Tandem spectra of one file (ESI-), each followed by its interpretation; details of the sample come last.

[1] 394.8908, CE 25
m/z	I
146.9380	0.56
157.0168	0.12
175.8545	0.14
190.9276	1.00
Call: Likely inorganic or metal-containing ion. (p = 0.65). It comes off at 3.9 min.

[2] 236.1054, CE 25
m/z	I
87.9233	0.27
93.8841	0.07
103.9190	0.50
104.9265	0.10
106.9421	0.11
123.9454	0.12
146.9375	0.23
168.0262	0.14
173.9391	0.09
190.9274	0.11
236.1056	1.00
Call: Likely inorganic or metal-containing ion. (p = 0.80) The spectrum may be mixed. It comes off at 3.9 min.

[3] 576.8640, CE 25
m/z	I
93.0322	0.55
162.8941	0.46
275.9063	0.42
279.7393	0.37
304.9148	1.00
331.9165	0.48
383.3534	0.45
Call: Likely inorganic or metal-containing ion. (p = 0.65). It comes off at 3.9 min.

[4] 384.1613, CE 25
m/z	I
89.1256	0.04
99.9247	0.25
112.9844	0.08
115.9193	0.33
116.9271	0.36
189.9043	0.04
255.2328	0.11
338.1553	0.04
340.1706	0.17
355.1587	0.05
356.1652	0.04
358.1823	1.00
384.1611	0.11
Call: Probably not a sample metabolite as such: iron adduct ion, FeC18H32O5-. (p = 0.64). It comes off at 3.9 min.

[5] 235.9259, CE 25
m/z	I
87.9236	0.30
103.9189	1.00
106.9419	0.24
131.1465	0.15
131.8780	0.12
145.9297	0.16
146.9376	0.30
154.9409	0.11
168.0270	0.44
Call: Likely inorganic or metal-containing ion. (p = 0.80). It comes off at 3.9 min.

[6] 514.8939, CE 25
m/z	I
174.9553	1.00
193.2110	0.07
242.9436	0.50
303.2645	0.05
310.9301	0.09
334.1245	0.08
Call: Likely inorganic or metal-containing ion. (p = 0.80). It comes off at 3.9 min.

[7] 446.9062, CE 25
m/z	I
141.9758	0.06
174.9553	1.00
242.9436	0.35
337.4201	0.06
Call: Likely inorganic or metal-containing ion. (p = 0.65). It comes off at 4.0 min.

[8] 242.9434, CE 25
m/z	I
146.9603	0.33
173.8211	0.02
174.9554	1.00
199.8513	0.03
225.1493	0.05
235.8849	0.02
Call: Likely inorganic or metal-containing ion. A better scan would help confirm this. (p = 0.78). It comes off at 4.0 min.

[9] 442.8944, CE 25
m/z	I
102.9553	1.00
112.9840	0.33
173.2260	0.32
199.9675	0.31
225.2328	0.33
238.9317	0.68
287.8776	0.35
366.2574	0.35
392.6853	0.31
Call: Likely inorganic or metal-containing ion. (p = 0.65). It comes off at 4.0 min.

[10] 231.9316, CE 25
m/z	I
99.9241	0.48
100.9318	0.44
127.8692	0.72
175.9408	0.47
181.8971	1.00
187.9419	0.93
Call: Likely inorganic or metal-containing ion. (p = 0.80). It comes off at 4.0 min.

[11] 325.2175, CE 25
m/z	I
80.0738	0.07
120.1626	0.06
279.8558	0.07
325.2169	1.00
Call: Ion formula probably C22H29O2-. It comes off at 4.0 min.

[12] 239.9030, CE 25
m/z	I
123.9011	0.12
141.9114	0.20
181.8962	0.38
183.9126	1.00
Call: Likely inorganic or metal-containing ion. (p = 0.80). It comes off at 4.0 min.

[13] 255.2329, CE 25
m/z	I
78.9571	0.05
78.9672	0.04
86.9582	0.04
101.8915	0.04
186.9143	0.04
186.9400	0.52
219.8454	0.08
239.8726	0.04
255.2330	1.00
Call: Ion formula probably C16H31O2-. The spectrum may be mixed. It comes off at 4.0 min.

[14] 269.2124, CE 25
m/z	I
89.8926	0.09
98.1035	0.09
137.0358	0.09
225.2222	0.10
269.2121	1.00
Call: Neutral losses: CO2 to 225.2222. Ion formula probably C16H29O3-. It comes off at 4.0 min.

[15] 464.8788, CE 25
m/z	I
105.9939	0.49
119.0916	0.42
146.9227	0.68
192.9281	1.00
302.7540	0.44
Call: Likely inorganic or metal-containing ion. (p = 0.65). It comes off at 4.0 min.

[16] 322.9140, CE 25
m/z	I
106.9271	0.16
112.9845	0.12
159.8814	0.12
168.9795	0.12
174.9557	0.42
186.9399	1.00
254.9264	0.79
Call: Probably not a sample metabolite as such: salt cluster ion, C2H6O7F3Na2K2-. (p = 0.97). It comes off at 4.0 min.

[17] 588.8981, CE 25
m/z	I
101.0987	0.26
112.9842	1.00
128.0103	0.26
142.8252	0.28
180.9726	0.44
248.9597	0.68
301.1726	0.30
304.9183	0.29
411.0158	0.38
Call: Likely inorganic or metal-containing ion. (p = 0.80). It comes off at 4.0 min.

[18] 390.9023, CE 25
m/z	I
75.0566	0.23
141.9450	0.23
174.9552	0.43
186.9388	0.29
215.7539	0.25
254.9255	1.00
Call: Probably not a sample metabolite as such: salt cluster ion, C2H7N2O13Na2K2-. (p = 0.96). It comes off at 4.0 min.

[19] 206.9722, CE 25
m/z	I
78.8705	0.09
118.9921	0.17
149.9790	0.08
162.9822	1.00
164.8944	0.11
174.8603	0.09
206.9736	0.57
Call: Likely inorganic or metal-containing ion. (p = 0.80). It comes off at 4.0 min.

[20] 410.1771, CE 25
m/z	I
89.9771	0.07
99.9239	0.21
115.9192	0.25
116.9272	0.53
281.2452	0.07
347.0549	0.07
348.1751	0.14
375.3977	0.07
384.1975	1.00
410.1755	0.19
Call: Probably not a sample metabolite as such: iron adduct ion, FeC17H37NO4Cl-. (p = 0.70). It comes off at 4.1 min.

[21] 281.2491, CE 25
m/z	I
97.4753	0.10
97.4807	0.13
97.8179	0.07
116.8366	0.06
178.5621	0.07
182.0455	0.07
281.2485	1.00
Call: Ion formula probably C18H33O2-. A better scan would help confirm this. It comes off at 4.1 min.

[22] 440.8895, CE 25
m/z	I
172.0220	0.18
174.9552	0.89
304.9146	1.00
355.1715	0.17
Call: Likely inorganic or metal-containing ion. A better scan would help confirm this. (p = 0.78). It comes off at 4.1 min.

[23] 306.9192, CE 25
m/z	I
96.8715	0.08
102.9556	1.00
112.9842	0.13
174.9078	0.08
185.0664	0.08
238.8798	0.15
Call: Likely inorganic or metal-containing ion. A better scan would help confirm this. (p = 0.78). It comes off at 4.1 min.

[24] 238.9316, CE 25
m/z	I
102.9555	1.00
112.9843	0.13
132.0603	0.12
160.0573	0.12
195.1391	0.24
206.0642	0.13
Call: Likely inorganic or metal-containing ion. A better scan would help confirm this. (p = 0.78) The spectrum may be mixed. It comes off at 4.1 min.

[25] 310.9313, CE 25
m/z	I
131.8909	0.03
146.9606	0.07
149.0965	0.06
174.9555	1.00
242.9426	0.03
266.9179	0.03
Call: Likely inorganic or metal-containing ion. (p = 0.80) The spectrum may be mixed. It comes off at 4.1 min.

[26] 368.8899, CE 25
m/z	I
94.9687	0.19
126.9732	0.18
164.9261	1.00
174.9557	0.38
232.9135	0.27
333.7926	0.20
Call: Likely inorganic or metal-containing ion. (p = 0.80). It comes off at 4.1 min.

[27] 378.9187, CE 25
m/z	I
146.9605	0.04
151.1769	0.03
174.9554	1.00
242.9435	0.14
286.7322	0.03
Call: Likely inorganic or metal-containing ion. (p = 0.80). It comes off at 4.2 min.

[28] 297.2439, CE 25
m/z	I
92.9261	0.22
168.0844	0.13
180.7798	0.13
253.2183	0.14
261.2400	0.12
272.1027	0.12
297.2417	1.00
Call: Ion formula probably C18H33O3-. It comes off at 4.2 min.

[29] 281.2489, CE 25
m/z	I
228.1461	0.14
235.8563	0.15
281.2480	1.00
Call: Ion formula C18H33O2-; adduct and structure open. A better scan would help confirm this. It comes off at 4.2 min.

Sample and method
Organism: Homo sapiens
Acquired on: Thermo Q Exactive Orbitrap
Preparation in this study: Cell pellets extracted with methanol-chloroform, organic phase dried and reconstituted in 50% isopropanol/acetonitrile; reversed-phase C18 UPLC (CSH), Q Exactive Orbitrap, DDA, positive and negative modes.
Extract: methanol-chloroform lipid extraction
Material: renal cancer cells
Strain: RCC4
Medium: DMEM with 10% fetal bovine serum
Method: negative ion mode
Genotype: STBD1 knockdown (shSTBD1)
Project: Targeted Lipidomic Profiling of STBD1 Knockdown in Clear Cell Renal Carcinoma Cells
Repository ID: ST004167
